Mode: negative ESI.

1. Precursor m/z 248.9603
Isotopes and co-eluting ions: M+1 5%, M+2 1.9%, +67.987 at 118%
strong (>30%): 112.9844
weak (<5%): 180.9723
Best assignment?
Reads as salt cluster ion (C4O4F6Na-). Elutes at 679 s. Collision energy 40.

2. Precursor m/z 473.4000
strong (>30%): 123.0441 [C7H7O2-] 300.9818 473.3954 [C31H53O3- (precursor)]
medium (5-30%): 81.0341 [C5H5O-] 132.9800 205.1627 268.9563 457.2498
weak (<5%): 69.0551 128.9232 215.9309 273.9578 426.0604
Identity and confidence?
Tentative composition C31H53O3-. The spectrum may be mixed. Elutes at 681 s. Collision energy 40.
Ranked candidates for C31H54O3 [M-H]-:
  37% 2'-oxo-5-pentacosylresorcinol, CCCCCCCCCCCCCCCCCCCCCCCC(=O)Cc1cc(O)cc(O)c1
  5% hexadecyl 2,6-ditert-butyl-4-hydroxybenzoate, CCCCCCCCCCCCCCCCOC(=O)c1c(C(C)(C)C)cc(O)cc1C(C)(C)C
  58% something else

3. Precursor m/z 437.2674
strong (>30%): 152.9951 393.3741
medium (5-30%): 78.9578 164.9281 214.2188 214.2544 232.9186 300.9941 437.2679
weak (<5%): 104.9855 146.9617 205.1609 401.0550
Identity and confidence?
Ion formula C21H42O7P-; adduct and structure open. The spectrum may be mixed. Elutes at 678 s. Collision energy 40.

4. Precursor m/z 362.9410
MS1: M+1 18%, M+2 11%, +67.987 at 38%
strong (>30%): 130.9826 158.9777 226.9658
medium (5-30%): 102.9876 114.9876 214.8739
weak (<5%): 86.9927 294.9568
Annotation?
Reads as inorganic or metal-containing ion. Elutes at 681 s. Collision energy 40.

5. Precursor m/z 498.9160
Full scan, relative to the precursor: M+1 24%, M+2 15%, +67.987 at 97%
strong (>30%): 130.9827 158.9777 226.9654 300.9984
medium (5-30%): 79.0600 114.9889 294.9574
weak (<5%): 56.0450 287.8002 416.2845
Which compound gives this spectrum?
Reads as inorganic or metal-containing ion. Elutes at 678 s. Collision energy 40.

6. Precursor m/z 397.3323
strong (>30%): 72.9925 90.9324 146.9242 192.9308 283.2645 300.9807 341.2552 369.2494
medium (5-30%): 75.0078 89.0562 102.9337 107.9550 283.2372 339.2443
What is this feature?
Not annotated. The spectrum may be mixed. Elutes at 678 s. Collision energy 40.

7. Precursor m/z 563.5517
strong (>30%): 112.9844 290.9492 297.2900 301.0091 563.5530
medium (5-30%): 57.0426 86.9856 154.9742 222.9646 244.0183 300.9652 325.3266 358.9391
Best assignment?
Reads as inorganic or metal-containing ion. The spectrum may be mixed. Elutes at 679 s. Collision energy 40.

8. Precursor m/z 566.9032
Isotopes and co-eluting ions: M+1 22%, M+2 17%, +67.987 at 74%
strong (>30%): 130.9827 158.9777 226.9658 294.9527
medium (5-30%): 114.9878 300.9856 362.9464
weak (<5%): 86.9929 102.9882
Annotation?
Reads as inorganic or metal-containing ion. Elutes at 681 s. Collision energy 40.

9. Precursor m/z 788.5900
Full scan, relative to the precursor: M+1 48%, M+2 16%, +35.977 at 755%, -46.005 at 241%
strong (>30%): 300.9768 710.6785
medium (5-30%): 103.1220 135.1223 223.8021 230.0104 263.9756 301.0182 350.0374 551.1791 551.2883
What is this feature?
Tentative composition C43H82NO11-. Much of the strong signal is not assigned to this ion. Elutes at 681 s. Collision energy 40.

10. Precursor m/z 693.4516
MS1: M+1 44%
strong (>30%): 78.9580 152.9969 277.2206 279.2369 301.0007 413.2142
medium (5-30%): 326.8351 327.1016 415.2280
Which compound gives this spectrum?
Tentative composition C39H66O8P-. Elutes at 679 s. Collision energy 40.

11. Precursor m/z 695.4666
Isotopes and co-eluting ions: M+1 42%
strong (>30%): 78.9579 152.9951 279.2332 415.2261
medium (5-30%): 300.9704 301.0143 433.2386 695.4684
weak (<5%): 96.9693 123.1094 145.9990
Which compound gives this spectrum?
Ion formula C39H68O8P-; adduct and structure open. This scan alone may not settle the call. Elutes at 678 s. Collision energy 40.

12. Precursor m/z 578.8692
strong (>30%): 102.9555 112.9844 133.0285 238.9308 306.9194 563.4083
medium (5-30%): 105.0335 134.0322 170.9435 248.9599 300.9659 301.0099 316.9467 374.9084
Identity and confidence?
Reads as inorganic or metal-containing ion. The spectrum may be mixed. Elutes at 679 s. Collision energy 40.

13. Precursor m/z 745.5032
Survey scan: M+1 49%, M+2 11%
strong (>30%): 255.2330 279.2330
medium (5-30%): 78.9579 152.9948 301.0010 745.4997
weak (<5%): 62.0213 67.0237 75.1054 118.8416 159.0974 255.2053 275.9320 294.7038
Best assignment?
Ion formula C40H74O10P-; adduct and structure open. This scan alone may not settle the call. Elutes at 679 s. Collision energy 40.

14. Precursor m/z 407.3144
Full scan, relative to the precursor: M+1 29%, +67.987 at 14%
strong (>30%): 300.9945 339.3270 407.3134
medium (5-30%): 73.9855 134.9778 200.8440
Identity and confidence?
Tentative composition C23H44NaO4-. This ion alone may not settle the call. Elutes at 681 s. Collision energy 40.

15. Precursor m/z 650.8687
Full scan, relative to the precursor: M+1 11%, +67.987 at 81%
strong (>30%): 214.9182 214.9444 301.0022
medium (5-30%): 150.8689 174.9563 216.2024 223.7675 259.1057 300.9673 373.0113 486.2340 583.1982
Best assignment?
Reads as inorganic or metal-containing ion. This scan alone may not settle the call. Elutes at 681 s. Collision energy 40.

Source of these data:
Organism or sample type: Triticum aestivum
Instrument: Thermo Q Exactive HF-X Orbitrap
Preparation in this study: Grains (100 mg) ground in liquid nitrogen, extracted with 80% methanol, diluted to 53% methanol. Hypersil Gold C18 column, 12-min gradient, Q Exactive HF-X, positive and negative polarity.
Extract: 80% methanol
Material: grain
Method: negative polarity, C18
Strain: Zhengmai 7698
Sample metadata: sample source: wheat grains
Data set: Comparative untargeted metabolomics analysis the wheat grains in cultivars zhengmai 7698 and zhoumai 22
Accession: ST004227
